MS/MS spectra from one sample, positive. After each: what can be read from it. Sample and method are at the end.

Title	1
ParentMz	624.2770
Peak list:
105.033=37 C7H5O+
106.038=8
149.021=6 C8H5O3+
163.074=100 C10H11O2+
164.076=19
221.116=28 C13H17O3+
311.258=7
337.103=21 C20H17O5+
369.132=18 C21H21O6+
370.134=8
427.177=15
427.354=15
445.362=8
621.445=11
//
Ion C34H42NO10+, likely [M+NH4]+ of C34H38O10; structure open. Likely class: Benzene and substituted derivatives. This scan alone may not settle the call. RT = 416 s

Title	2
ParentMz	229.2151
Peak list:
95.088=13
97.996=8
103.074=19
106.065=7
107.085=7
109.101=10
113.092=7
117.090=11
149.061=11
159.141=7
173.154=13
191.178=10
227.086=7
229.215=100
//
Best ion formula, uncertain: C14H29O2+. RT = 419 s

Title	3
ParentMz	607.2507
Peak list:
105.033=54 C7H5O+
106.036=7
123.080=5 C8H11O+
163.075=100 C10H11O2+
164.078=19
221.115=27 C13H17O3+
243.165=5
267.153=7
366.133=6
419.327=11
420.342=10
427.170=10
605.383=7
605.424=6
//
Best ion formula, uncertain: C34H39O10+. This ion alone may not settle the call. RT = 420 s

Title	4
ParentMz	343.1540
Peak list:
95.085=4 C7H11+
105.032=54 C7H5O+
106.035=10
123.080=4 C8H11O+
163.075=100 C10H11O2+
164.078=24
301.134=4
320.159=5
//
[M+H]+ of C20H22O5; probably Di(propylene glycol) dibenzoate, CC(COCC(C)OC(=O)c1ccccc1)OC(=O)c1ccccc1 or a near isomer. Likely class: Benzene and substituted derivatives. RT = 421 s.
Possible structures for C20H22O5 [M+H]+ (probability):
- 0.31 Di(propylene glycol) dibenzoate, CC(COCC(C)OC(=O)c1ccccc1)OC(=O)c1ccccc1
- 0.11 2-(2-benzoyloxypropoxy)propyl benzoate, CC(COC(=O)c1ccccc1)OCC(C)OC(=O)c1ccccc1
- 0.10 3-(3-benzoyloxypropoxy)propyl benzoate, O=C(OCCCOCCCOC(=O)c1ccccc1)c1ccccc1
- 0.09 2-(1-benzoyloxypropan-2-yloxy)propyl benzoate, CC(COC(=O)c1ccccc1)OC(C)COC(=O)c1ccccc1
- 0.39 not listed

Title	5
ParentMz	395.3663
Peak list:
105.069=7 C8H9+
107.085=9 C8H11+
117.069=5 C9H9+
133.086=9
145.101=18 C11H13+
147.116=12 C11H15+
157.103=5
159.116=18 C12H15+
195.122=35
196.124=6
199.146=5 C15H19+
241.195=5 C18H25+
377.323=17
395.366=100 C29H47+ precursor
//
Best ion formula, uncertain: C29H47+. This scan alone may not settle the call. RT = 424 s.
Possible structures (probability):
- 0.07 CCC(CCC(C)C1CCC2C3C=CC4=CC=CCC4(C)C3CCC12C)C(C)C as [M+H]+
- 0.06 Ikshusterol, CCC(CCC(C)C1CCC2C3C(O)C=C4CC(O)CCC4(C)C3CCC12C)C(C)C as [M+H-2H2O]+
- 0.06 CC=C(CCC(C)C1CCC2C3CC=C4C=CCCC4(C)C3CCC12C)C(C)C as [M+H]+
- 0.06 CCC(C=CC(C)C1CCC2C3CC=C4C=CCCC4(C)C3CCC12C)C(C)C as [M+H]+
- 0.75 not listed

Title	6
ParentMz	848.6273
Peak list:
133.087=4 C6H13O3+
177.111=2 C8H17O4+
221.136=1 C10H21O5+
285.278=1 C18H37O2+
309.180=1 C21H25O2+
397.243=1 C18H37O9+
509.401=1 C27H57O8+
511.324=1
593.779=1
788.570=1 C39H82NO14+ (loss of C3H8O)
831.608=9 C42H87O15+ (loss of NH3)
832.608=4
833.592=1
848.630=100 C42H90NO15+ precursor
//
Ion C42H90NO15+, likely [M+NH4]+ of C42H86O15; structure open. Likely class: Organooxygen compounds. This scan alone may not settle the call. RT = 431 s.
Possible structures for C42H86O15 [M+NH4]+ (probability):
- 0.40 CCCCCCCCCCCCCCOCCOCCOCCOCCOCCOCCOCCOCCOCCOCCOCCOCCOCCOCCO
- 0.60 not listed

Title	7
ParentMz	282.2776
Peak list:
97.063=15 C6H9O+
111.116=15 C8H15+
114.091=17 C6H12NO+
121.102=13 C9H13+
135.117=21 C10H15+
142.123=16 C8H16NO+
149.133=22 C11H17+
163.147=12
177.164=12
240.230=14 C15H30NO+ (loss of C3H6)
247.242=29 C18H31+ (loss of H2O + NH3)
265.253=28 C18H33O+ (loss of NH3)
266.257=25
282.280=100 C18H36NO+ precursor
//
Probably FA 18:1 amide, C18H35NO, as [M+H]+. RT = 432 s

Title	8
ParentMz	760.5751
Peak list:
133.085=1 C6H13O3+
161.117=1 C8H17O3+
173.096=1 C12H13O+
177.111=2 C8H17O4+
245.109=1
265.163=3 C12H25O6+
285.277=2 C18H37O2+
329.308=2
397.243=1 C18H37O9+
547.332=2 C24H51O13+
743.552=19 C38H79O13+ (loss of NH3)
744.560=4
745.557=2
760.577=100 C38H82NO13+ precursor
//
Ion C38H82NO13+, likely [M+NH4]+ of C38H78O13; structure open. RT = 433 s.
Possible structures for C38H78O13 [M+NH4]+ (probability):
- 0.53 CCCCCCCCCCCCCCOCCOCCOCCOCCOCCOCCOCCOCCOCCOCCOCCOCCO
- 0.47 not listed

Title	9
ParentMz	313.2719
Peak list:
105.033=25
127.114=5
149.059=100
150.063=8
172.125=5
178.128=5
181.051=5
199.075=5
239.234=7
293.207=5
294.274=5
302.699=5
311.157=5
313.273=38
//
Best ion formula, uncertain: C19H37O3+. This ion alone may not settle the call. RT = 433 s

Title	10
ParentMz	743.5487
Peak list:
133.085=40 C6H13O3+
175.094=18 C8H15O4+
177.112=34 C8H17O4+
221.137=27 C10H21O5+
241.249=23 C16H33O+
265.161=29 C12H25O6+
285.278=47 C18H37O2+
286.281=31
309.191=18 C14H29O7+
329.301=38 C20H41O3+
441.263=13 C20H41O10+
547.327=20 C24H51O13+
699.539=18
743.551=100 C38H79O13+ precursor
//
Best ion formula, uncertain: C38H79O13+. RT = 434 s.
Possible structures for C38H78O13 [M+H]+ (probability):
- 0.31 CCCCCCCCCCCCCCOCCOCCOCCOCCOCCOCCOCCOCCOCCOCCOCCOCCO
- 0.04 CCCCCCCCCCCCCCCCOC(O)COCCOCCOCCOCCOCCOCCOCCOCCOCCOCCO
- 0.65 not listed

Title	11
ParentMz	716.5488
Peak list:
117.091=1 C6H13O2+
133.085=3 C6H13O3+
177.111=3 C8H17O4+
221.137=2 C10H21O5+
285.276=2 C18H37O2+
286.285=1
309.192=1
329.304=2 C20H41O3+
503.304=1 C22H47O12+
655.505=1
699.525=14 C36H75O12+ (loss of NH3)
700.527=6
701.529=1
716.552=100 C36H78NO12+ precursor
//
[M+NH4]+ of C36H74O12; a weak lead is CCCCCCCCCCCCCCOCCOCCOCCOCCOCCOCCOCCOCCOCCOCCOCCO or something close to it. Likely class: Organooxygen compounds. RT = 434 s.
Possible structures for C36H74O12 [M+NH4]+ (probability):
- 0.51 CCCCCCCCCCCCCCOCCOCCOCCOCCOCCOCCOCCOCCOCCOCCOCCO
- 0.49 not listed

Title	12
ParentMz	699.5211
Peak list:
105.035=11 C7H5O+
133.086=34 C6H13O3+
177.112=44 C8H17O4+
221.135=14 C10H21O5+
222.141=14
241.253=15 C16H33O+
265.165=18 C12H25O6+
285.277=29 C18H37O2+
329.303=15 C20H41O3+
343.164=14
353.221=14
441.265=15 C20H41O10+
503.303=21 C22H47O12+
699.527=100 C36H75O12+ precursor
//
Best ion formula, uncertain: C36H75O12+. This ion alone may not settle the call. RT = 435 s

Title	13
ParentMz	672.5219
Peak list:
133.085=5 C6H13O3+
149.058=1 C9H9O2+
163.075=1 C10H11O2+
177.112=2 C8H17O4+
221.138=2 C10H21O5+
265.164=2 C12H25O6+
285.278=2 C18H37O2+
309.189=1 C14H29O7+
329.302=1 C20H41O3+
459.277=3 C20H43O11+
655.499=22 C34H71O11+ (loss of NH3)
656.501=8
657.498=1
672.526=100 C34H74NO11+ precursor
//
Ion C34H74NO11+, likely [M+NH4]+ of C34H70O11; structure open. Likely class: Organooxygen compounds. RT = 435 s.
Possible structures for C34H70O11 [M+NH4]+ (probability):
- 0.45 CCCCCCCCCCCCCCOCCOCCOCCOCCOCCOCCOCCOCCOCCOCCO
- 0.55 not listed

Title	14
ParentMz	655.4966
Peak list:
133.086=39 C6H13O3+
177.111=46 C8H17O4+
178.113=19
221.138=22 C10H21O5+
241.248=17
265.166=23 C12H25O6+
285.281=33
309.192=34 C14H29O7+
329.305=32 C20H41O3+
337.101=16
338.109=18
459.280=24 C20H43O11+
611.473=17 C32H67O10+ (loss of C2H4O)
655.498=100 C34H71O11+ precursor
//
Best ion formula, uncertain: C34H71O11+. RT = 436 s.
Possible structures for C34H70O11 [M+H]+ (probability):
- 0.37 CCCCCCCCCCCCCCOCCOCCOCCOCCOCCOCCOCCOCCOCCOCCO
- 0.63 not listed

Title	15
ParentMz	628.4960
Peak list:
133.086=5 C6H13O3+
177.111=4 C8H17O4+
221.137=3 C10H21O5+
241.249=2 C16H33O+
265.165=3 C12H25O6+
285.277=5 C18H37O2+
309.192=3
329.304=4 C20H41O3+
415.252=5 C18H39O10+
523.421=2 C28H59O8+
611.471=31 C32H67O10+ (loss of NH3)
612.473=13
613.478=4
628.499=100 C32H70NO10+ precursor
//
[M+NH4]+ of C32H66O10; a weak lead is CCCCCCCCCCCCCCOCCOCCOCCOCCOCCOCCOCCOCCOCCO or something close to it. Likely class: Organooxygen compounds. RT = 437 s.
Possible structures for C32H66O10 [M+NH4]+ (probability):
- 0.51 CCCCCCCCCCCCCCOCCOCCOCCOCCOCCOCCOCCOCCOCCO
- 0.49 not listed

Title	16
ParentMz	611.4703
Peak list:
133.085=59 C6H13O3+
177.111=47 C8H17O4+
221.136=14 C10H21O5+
242.256=11
265.164=14 C12H25O6+
285.279=26 C18H37O2+
329.302=23 C20H41O3+
330.302=17
373.327=12 C22H45O4+
415.254=44 C18H39O10+
416.261=12
523.419=11 C28H59O8+ (loss of C4H8O2)
567.451=13
611.469=100 C32H67O10+ precursor
//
Ion C32H67O10+, likely [M+H]+ of C32H66O10; structure open. RT = 437 s.
Possible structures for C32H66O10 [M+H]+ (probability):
- 0.38 CCCCCCCCCCCCCCOCCOCCOCCOCCOCCOCCOCCOCCOCCO
- 0.05 CC(C)(C)OCCCCCCCCCCCCOCCOCCOCCOCCOCCOCCOCCOCCO
- 0.04 CCCCCCCCCCCCOCCCCOCCOCCOCCOCCOCCOCCOCCOCCO
- 0.53 not listed

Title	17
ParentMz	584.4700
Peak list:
133.084=6 C6H13O3+
177.110=14 C8H17O4+
221.137=4 C10H21O5+
241.250=3 C16H33O+
265.167=3
285.279=5 C18H37O2+
329.303=4
353.212=3
371.226=13 C16H35O9+
372.232=4
567.445=53 C30H63O9+ (loss of NH3)
568.448=23
569.453=4
584.473=100 C30H66NO9+ precursor
//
[M+NH4]+ of C30H62O9; a weak lead is CCCCCCCCCCCCCCOCCOCCOCCOCCOCCOCCOCCOCCO or something close to it. Likely class: Organooxygen compounds. RT = 438 s.
Possible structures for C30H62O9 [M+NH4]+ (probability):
- 0.51 CCCCCCCCCCCCCCOCCOCCOCCOCCOCCOCCOCCOCCO
- 0.49 not listed

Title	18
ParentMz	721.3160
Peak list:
105.033=6 C7H5O+
106.038=2
112.046=2
177.090=9 C11H13O2+
178.092=2
183.097=2 C8H16NaO3+
345.126=2
365.131=4
379.202=2
381.113=4
578.309=2
719.433=2
719.472=2
721.318=100 C38H50NaO12+ precursor
//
Ion C38H50NaO12+, likely [M+Na]+ of C38H50O12; structure open. This scan alone may not settle the call. RT = 439 s

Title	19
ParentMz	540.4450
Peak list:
133.085=12
177.111=11
221.137=4
285.277=9 C18H37O2+
327.200=18 C14H31O8+
329.303=6
523.420=100 C28H59O8+ (loss of NH3)
524.422=28
525.427=8
540.446=67 C28H62NO8+ precursor
//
[M+NH4]+ of C28H58O8; a weak lead is CCCCCCCCCCCCCCOCCOCCOCCOCCOCCOCCOCCO or something close to it. Likely class: Organooxygen compounds. RT = 439 s.
Possible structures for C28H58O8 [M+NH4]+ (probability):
- 0.65 CCCCCCCCCCCCCCOCCOCCOCCOCCOCCOCCOCCO
- 0.35 not listed

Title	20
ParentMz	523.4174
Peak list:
113.133=18 C8H17+
133.085=75
177.111=34
197.226=31 C14H29+
241.252=20 C16H33O+
279.226=15
283.174=45 C12H27O7+
285.277=55 C18H37O2+
286.282=15
327.198=73 C14H31O8+
329.306=24 C20H41O3+
521.214=15
521.338=16
523.416=100 C28H59O8+ precursor
//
Best ion formula, uncertain: C28H59O8+. RT = 440 s.
Possible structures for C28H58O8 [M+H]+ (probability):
- 0.38 CCCCCCCCCCCCCCOCCOCCOCCOCCOCCOCCOCCO
- 0.04 CC(C)(C)OCCCCCCCCCCCCOCCOCCOCCOCCOCCOCCO
- 0.58 not listed

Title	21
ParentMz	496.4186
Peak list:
133.085=10
177.112=14
283.175=27 C12H27O7+
284.179=4
285.277=12
329.303=8
479.394=100 C26H55O7+ (loss of NH3)
480.397=25
481.400=6
496.420=26 C26H58NO7+ precursor
//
[M+NH4]+ of C26H54O7; a weak lead is 3,6,9,12,15,18-Hexaoxadotriacontan-1-ol, CCCCCCCCCCCCCCOCCOCCOCCOCCOCCOCCO or something close to it. Likely class: Organooxygen compounds. RT = 440 s.
Possible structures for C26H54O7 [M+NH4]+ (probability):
- 0.66 3,6,9,12,15,18-Hexaoxadotriacontan-1-ol, CCCCCCCCCCCCCCOCCOCCOCCOCCOCCOCCO
- 0.34 not listed

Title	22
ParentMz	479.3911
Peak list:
117.092=23 C6H13O2+
133.087=85
141.163=11 C10H21+
177.112=46
197.223=11 C14H29+
221.134=11
239.150=15 C10H23O6+
252.930=13
283.174=62 C12H27O7+
285.274=40 C18H37O2+
286.276=13
329.299=18 C20H41O3+
435.369=19 C24H51O6+ (loss of C2H4O)
479.393=100 C26H55O7+ precursor
//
Ion C26H55O7+, likely [M+H]+ of C26H54O7; structure open. RT = 441 s.
Possible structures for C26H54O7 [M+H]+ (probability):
- 0.38 3,6,9,12,15,18-Hexaoxadotriacontan-1-ol, CCCCCCCCCCCCCCOCCOCCOCCOCCOCCOCCO
- 0.05 CC(C)(C)OCCCCCCCCCCCCOCCOCCOCCOCCOCCO
- 0.57 not listed

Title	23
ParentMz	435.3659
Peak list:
133.085=80
177.113=30
187.152=13
191.108=11
195.124=22 C8H19O5+
197.224=15 C14H29+
221.133=11
239.148=100 C10H23O6+
240.153=12
247.166=18
285.280=21 C18H37O2+
347.311=11 C20H43O4+ (loss of C4H8O2)
369.292=12
435.367=89 C24H51O6+ precursor
//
Best ion formula, uncertain: C24H51O6+. This scan alone may not settle the call. RT = 443 s.
Possible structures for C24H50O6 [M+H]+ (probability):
- 0.35 CCCCCCCCCCCCCCOCCOCCOCCOCCOCCO
- 0.65 not listed

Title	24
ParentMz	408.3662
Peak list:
133.086=16
177.111=7
195.122=36 C8H19O5+
391.341=100 C22H47O5+ (loss of NH3)
392.344=32
393.346=6
//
[M+NH4]+ of C22H46O5; a weak lead is 2-[2-[2-(2-tetradecoxyethoxy)ethoxy]ethoxy]ethanol, CCCCCCCCCCCCCCOCCOCCOCCOCCO or something close to it. Likely class: Organooxygen compounds. RT = 443 s.
Possible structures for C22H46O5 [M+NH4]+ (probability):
- 0.61 2-[2-[2-(2-tetradecoxyethoxy)ethoxy]ethoxy]ethanol, CCCCCCCCCCCCCCOCCOCCOCCOCCO
- 0.39 not listed

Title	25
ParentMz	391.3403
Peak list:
133.085=65
141.165=13 C10H21+
147.119=8
149.020=15
151.099=15
177.110=25
195.122=82 C8H19O5+
196.123=12
241.250=11 C16H33O+
251.049=10
285.276=13 C18H37O2+
329.307=11
347.310=10 C20H43O4+ (loss of C2H4O)
391.338=100 C22H47O5+ precursor
//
Ion C22H47O5+, likely [M+H]+ of C22H46O5; structure open. RT = 444 s.
Possible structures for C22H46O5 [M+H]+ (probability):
- 0.18 2-[2-[2-(2-tetradecoxyethoxy)ethoxy]ethoxy]ethanol, CCCCCCCCCCCCCCOCCOCCOCCOCCO
- 0.82 not listed

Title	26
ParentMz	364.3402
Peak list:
127.146=7 C9H19+
133.085=25
151.096=100 C6H15O4+
152.098=10
285.280=5 C18H37O2+ (loss of C2H9NO2)
347.314=65 C20H43O4+ (loss of NH3)
348.319=18
//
Ion C20H46NO4+, likely [M+NH4]+ of C20H42O4; structure open. RT = 444 s.
Possible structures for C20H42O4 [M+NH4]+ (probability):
- 0.45 2-[2-(2-tetradecoxyethoxy)ethoxy]ethanol, CCCCCCCCCCCCCCOCCOCCOCCO
- 0.04 CC(C)CCCCCCCCCCCOCCOCCOCCO (in silico)
- 0.51 not listed

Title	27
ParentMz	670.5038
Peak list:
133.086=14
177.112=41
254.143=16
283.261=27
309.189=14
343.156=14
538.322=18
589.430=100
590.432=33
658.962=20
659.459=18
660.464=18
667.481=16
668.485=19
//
Best ion formula, uncertain: C34H72NO11+. This scan alone may not settle the call. RT = 455 s

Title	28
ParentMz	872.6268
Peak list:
309.279=51 C20H37O2+
310.281=17
311.284=2
855.598=8 C44H87O15+ (loss of NH3)
856.602=3
872.629=100 C44H90NO15+ precursor
//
Ion C44H90NO15+, likely [M+NH4]+ of C44H86O15; structure open. This scan alone may not settle the call. RT = 456 s.
Possible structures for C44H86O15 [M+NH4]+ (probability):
- 0.14 CCCCCCCCC=CCCCCCCCC(=O)OCCOCCOCCOCCOCCOCCOCCOCCOCCOCCOCCOCCOCCO (in silico)
- 0.86 not listed

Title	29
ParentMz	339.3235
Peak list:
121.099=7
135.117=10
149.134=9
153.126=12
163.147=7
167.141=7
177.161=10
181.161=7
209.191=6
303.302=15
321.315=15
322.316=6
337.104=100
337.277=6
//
Best ion formula, uncertain: C22H43O2+. RT = 457 s

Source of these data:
Sample origin: Homo sapiens
MS platform: maXis
Sample metadata: material: skin swab
Project: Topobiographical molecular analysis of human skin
